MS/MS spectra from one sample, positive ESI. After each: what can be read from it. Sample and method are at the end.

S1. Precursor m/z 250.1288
73.0658 664 C4H9O+
91.0551 448 C7H7+
101.0604 999 C5H9O2+
115.0394 352 C5H7O3+
117.0551 587 C5H9O3+
121.0288 417 C7H5O2+
143.0342 424
150.9512 530
203.1181 355
215.0917 996 C10H15O5+ (loss of H2O + NH3)
Interpretation: Best ion formula, uncertain: C10H20NO6+. Estimated probability 0.79. tR 143 s.

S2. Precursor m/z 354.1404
86.0972 230
117.0551 131 C5H9O3+
132.1023 226
159.0476 152
180.1386 484 C11H18NO+
226.1439 999
227.1471 135
233.9821 200
244.1366 198
290.1423 229
Interpretation: Best ion formula, uncertain: C13H24NO10+. A better scan would help confirm this. Estimated probability 0.61. tR 150 s.

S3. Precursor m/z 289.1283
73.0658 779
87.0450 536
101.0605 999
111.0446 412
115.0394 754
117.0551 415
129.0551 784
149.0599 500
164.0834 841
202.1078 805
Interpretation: Fragments with one fitting formula: 129.0551 C6H9O3+, 117.0551 C5H9O3+, 115.0394 C5H7O3+, 111.0446 C6H7O2+, 101.0605 C5H9O2+, 87.0450 C4H7O2+, 73.0658 C4H9O+. tR 153 s.

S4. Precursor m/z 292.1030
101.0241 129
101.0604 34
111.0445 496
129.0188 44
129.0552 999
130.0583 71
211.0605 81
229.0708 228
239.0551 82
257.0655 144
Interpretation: Candidate ion formulas, none certain: C11H18NO8+ (score 0.87, explains 81%). If C11H18NO8+: main product ions: 257.0655 C11H13O7+, 239.0551 C11H11O6+, 229.0708 C10H13O6+, 211.0605 C10H11O5+, 129.0552 C6H9O3+, 129.0188 C5H5O4+, 111.0445 C6H7O2+, 101.0241 C4H5O3+. tR 142 s.

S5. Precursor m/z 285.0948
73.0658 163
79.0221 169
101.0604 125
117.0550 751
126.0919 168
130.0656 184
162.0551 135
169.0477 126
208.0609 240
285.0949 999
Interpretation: Ion formula C11H18NaO7+; adduct and structure open. This ion alone may not settle the call. tR 150 s.

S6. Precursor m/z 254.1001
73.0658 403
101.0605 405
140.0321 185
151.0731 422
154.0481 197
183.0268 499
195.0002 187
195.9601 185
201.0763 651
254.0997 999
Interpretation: Fragments with one fitting formula: 101.0605 C5H9O2+, 73.0658 C4H9O+. tR 161 s.

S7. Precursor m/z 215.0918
73.0658 506 C4H9O+
87.0449 486 C4H7O2+
100.0764 69
101.0241 91 C4H5O3+
101.0604 999 C5H9O2+
115.0393 358 C5H7O3+
117.0549 90 C5H9O3+ (loss of C5H6O2)
145.0497 108 C6H9O4+ (loss of C4H6O)
168.1020 167
215.0912 88 precursor
Interpretation: Best ion formula, uncertain: C10H15O5+. This ion alone may not settle the call. Estimated probability 0.59. tR 163 s.

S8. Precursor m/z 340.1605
73.0658 95 C4H9O+
101.0604 138 C5H9O2+
117.0550 999 C5H9O3+
143.0706 190 C7H11O3+
151.0392 92 C8H7O3+
187.0603 109 C8H11O5+
233.0337 99
233.0660 180
287.1125 205 C13H19O7+ (loss of 2 H2O + NH3)
305.1235 271 C13H21O8+ (loss of H2O + NH3)
Interpretation: Best ion formula, uncertain: C13H26NO9+. This ion alone may not settle the call. Estimated probability 0.57. tR 153 s.

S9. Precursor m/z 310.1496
101.0605 127 C5H9O2+
103.0397 135 C4H7O3+
129.0551 579 C6H9O3+
145.0498 193 C6H9O4+
155.0703 743 C8H11O3+
171.0653 141
183.0655 999 C9H11O4+
184.0690 118
201.0760 211 C9H13O5+
293.0632 137
Interpretation: Likely formula C12H20O8 ([M+NH4]+, ion C12H24NO8+). A better scan would help confirm this. Estimated probability 0.75. tR 147 s.

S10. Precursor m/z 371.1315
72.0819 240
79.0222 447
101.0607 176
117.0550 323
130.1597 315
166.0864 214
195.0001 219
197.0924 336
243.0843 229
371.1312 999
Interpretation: Fragments with one fitting formula: 130.1597 C8H20N+, 117.0550 C5H9O3+, 101.0607 C5H9O2+. tR 141 s.

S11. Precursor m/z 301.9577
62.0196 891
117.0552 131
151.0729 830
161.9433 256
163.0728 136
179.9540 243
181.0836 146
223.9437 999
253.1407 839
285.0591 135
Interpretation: Unassigned. tR 143 s.

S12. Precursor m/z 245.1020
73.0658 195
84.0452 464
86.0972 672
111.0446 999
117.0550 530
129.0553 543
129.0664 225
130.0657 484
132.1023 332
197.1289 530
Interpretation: Fragments with one fitting formula: 130.0657 C9H8N+, 129.0664 C5H9N2O2+, 129.0553 C6H9O3+, 117.0550 C5H9O3+, 111.0446 C6H7O2+, 86.0972 C5H12N+, 84.0452 C4H6NO+, 73.0658 C4H9O+. tR 161 s.

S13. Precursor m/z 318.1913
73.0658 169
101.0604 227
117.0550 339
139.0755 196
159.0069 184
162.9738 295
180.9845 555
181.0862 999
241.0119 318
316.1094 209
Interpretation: Best ion formula, uncertain: C15H28NO6+. The call may need more than this one scan. tR 142 s.

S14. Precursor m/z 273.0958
73.0658 352 C4H9O+
101.0241 355 C4H5O3+
101.0604 503 C5H9O2+
111.0446 527 C6H7O2+
129.0552 373 C6H9O3+
141.0914 344 C8H13O2+
155.0704 999 C8H11O3+
171.0654 483 C8H11O4+
197.1288 499
273.0953 292 precursor
Interpretation: Best ion formula, uncertain: C12H17O7+. This ion alone may not settle the call. Estimated probability 0.55. tR 150 s.

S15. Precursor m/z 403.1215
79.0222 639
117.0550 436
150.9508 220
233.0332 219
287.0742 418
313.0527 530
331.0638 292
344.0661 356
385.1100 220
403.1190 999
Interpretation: Fragments with one fitting formula: 117.0550 C5H9O3+. tR 152 s.

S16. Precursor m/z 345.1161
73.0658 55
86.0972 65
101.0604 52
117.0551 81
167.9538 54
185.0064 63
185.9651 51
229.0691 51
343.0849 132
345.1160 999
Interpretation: Reads as calcium adduct ion (CaC13H25N2O4S+). Estimated probability 0.53. tR 143 s.

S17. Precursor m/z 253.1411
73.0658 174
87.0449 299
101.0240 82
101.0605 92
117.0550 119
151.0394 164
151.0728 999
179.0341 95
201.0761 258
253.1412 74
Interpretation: Fragments with one fitting formula: 117.0550 C5H9O3+, 101.0605 C5H9O2+, 101.0240 C4H5O3+, 87.0449 C4H7O2+, 73.0658 C4H9O+. tR 143 s.

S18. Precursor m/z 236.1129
73.0658 895 C4H9O+
87.0449 362 C4H7O2+
101.0240 448 C4H5O3+
101.0605 494 C5H9O2+
113.0601 71 C6H9O2+
129.0188 180 C5H5O4+
155.0702 112 C8H11O3+ (loss of CH7NO3)
183.0657 83 C9H11O4+ (loss of 2 H2O + NH3)
201.0761 999 C9H13O5+ (loss of H2O + NH3)
202.0796 106
Interpretation: Likely formula C9H14O6 ([M+NH4]+, ion C9H18NO6+). Estimated probability 0.88. tR 145 s.

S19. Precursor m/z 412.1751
72.0817 455 C4H10N+
79.0221 616
101.0604 428 C5H9O2+
117.0550 617 C5H9O3+
204.9650 541
220.9930 608
239.0036 552
315.1590 999 C19H23O4+ (loss of C4H3NO2)
380.1490 858 C22H22NO5+ (loss of CH4O)
385.0910 368
Interpretation: Likely formula C23H25NO6 ([M+H]+, ion C23H26NO6+). Estimated probability 0.77. tR 159 s.

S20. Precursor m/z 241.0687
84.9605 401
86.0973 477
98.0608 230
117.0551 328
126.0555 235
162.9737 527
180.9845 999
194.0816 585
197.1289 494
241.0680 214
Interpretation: Fragments with one fitting formula: 117.0551 C5H9O3+, 98.0608 C5H8NO+. tR 142 s.

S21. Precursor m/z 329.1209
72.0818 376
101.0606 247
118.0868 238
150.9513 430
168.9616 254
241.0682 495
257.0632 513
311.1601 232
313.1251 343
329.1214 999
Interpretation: Likely metal adduct ion. Estimated probability 0.51. tR 162 s.

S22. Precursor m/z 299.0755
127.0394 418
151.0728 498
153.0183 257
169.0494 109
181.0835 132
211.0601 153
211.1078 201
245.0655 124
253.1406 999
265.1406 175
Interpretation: Neutral losses: C6H10O4 to 153.0183. Fragments with one fitting formula: 127.0394 C6H7O3+. tR 139 s.

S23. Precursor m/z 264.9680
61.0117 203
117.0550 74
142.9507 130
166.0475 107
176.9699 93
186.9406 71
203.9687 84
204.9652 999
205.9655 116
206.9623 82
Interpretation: Unknown. tR 145 s.

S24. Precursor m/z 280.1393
73.0658 228 C4H9O+
87.0449 299 C4H7O2+
101.0604 197 C5H9O2+
111.0445 830 C6H7O2+
117.0551 568 C5H9O3+
129.0552 281 C6H9O3+
164.0707 372 C9H10NO2+
171.0654 563 C8H11O4+
180.9844 230
245.1020 999 C11H17O6+ (loss of H2O + NH3)
Interpretation: Best ion formula, uncertain: C11H22NO7+. A better scan would help confirm this. Estimated probability 0.87. tR 162 s.

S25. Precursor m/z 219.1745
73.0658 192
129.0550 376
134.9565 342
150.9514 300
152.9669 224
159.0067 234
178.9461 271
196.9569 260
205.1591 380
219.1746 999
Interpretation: Best ion formula, uncertain: C15H23O+. A better scan would help confirm this. Much of the strong signal is not assigned to this ion. tR 160 s.

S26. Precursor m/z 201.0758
73.0294 117 C3H5O2+
73.0658 863 C4H9O+
74.0690 41
101.0240 999 C4H5O3+
101.0603 735 C5H9O2+
102.0272 51
102.0636 42
129.0550 44 C6H9O3+ (loss of C3H4O2)
155.0703 54 C8H11O3+ (loss of CH2O2)
201.0759 132 precursor
Interpretation: Best ion formula, uncertain: C9H13O5+. A better scan would help confirm this. Estimated probability 0.80. tR 147 s.

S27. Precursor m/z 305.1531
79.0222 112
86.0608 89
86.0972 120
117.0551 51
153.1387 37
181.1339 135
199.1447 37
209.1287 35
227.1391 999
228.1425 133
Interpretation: Candidate ion formulas, none certain: C13H25N2O4S+ (score 0.46, explains 86%). Fragments with one fitting formula: 117.0551 C5H9O3+, 86.0972 C5H12N+, 86.0608 C4H8NO+. tR 146 s.

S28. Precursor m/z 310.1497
73.0658 455 C4H9O+
75.0450 192 C3H7O2+
101.0240 377 C4H5O3+
101.0604 999 C5H9O2+
149.0598 174 C9H9O2+
175.0603 590 C7H11O5+
185.0448 346
203.0552 486
275.1124 996 C12H19O7+ (loss of H2O + NH3)
276.1153 171
Interpretation: Likely formula C12H20O8 ([M+NH4]+, ion C12H24NO8+). Estimated probability 0.78. tR 137 s.

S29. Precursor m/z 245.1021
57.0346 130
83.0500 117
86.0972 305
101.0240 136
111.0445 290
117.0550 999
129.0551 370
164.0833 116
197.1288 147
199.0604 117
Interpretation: Neutral losses: C2H6O to 199.0604, C6H10O5 to 83.0500. Fragments with one fitting formula: 129.0551 C6H9O3+, 117.0550 C5H9O3+, 111.0445 C6H7O2+, 101.0240 C4H5O3+, 86.0972 C5H12N+, 83.0500 C5H7O+. tR 140 s.

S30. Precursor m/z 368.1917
73.0658 333 C4H9O+
79.0222 999
101.0605 354 C5H9O2+
103.0396 314 C4H7O3+
105.0376 324
117.0550 912 C5H9O3+
129.0551 713 C6H9O3+
145.0496 328 C6H9O4+
171.0654 228 C8H11O4+
317.1235 290
Interpretation: Best ion formula, uncertain: C15H30NO9+. The call may need more than this one scan. Estimated probability 0.53. tR 151 s.

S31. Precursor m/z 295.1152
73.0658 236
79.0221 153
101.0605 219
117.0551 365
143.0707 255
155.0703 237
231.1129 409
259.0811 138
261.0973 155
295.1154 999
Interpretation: Fragments with one fitting formula: 143.0707 C7H11O3+, 117.0551 C5H9O3+, 101.0605 C5H9O2+, 73.0658 C4H9O+. tR 139 s.

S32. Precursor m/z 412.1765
79.0220 486
101.0603 633 C5H9O2+
117.0551 944 C5H9O3+
197.0813 999 C10H13O4+
219.0001 719
220.9967 482
255.1019 598 C16H15O3+
262.9911 447
275.0439 947 C13H9NO6+•
293.0547 441
Interpretation: Best ion formula, uncertain: C23H26NO6+. A better scan would help confirm this. Estimated probability 0.68. tR 136 s.

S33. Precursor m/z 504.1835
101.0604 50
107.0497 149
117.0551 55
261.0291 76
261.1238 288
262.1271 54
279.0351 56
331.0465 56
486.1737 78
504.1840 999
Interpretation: Neutral losses: H2O to 486.1737. Fragments with one fitting formula: 117.0551 C5H9O3+, 107.0497 C7H7O+, 101.0604 C5H9O2+. tR 160 s.

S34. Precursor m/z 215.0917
73.0658 542 C4H9O+
87.0449 542 C4H7O2+
99.0448 87 C5H7O2+
101.0241 150 C4H5O3+
101.0604 999 C5H9O2+
115.0394 420 C5H7O3+
117.0550 150 C5H9O3+ (loss of C5H6O2)
144.0658 166
213.0722 112
215.0918 98 precursor
Interpretation: Best ion formula, uncertain: C10H15O5+. This ion alone may not settle the call. Estimated probability 0.89. tR 152 s.

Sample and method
Source: Fusarium fujikuroi
Mass spectrometer: Q Exactive
Treatment: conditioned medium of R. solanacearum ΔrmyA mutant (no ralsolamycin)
Material: culture extract
Medium: low-nitrogen ICI medium (6 mM NH4NO3)
Title: Fusarium
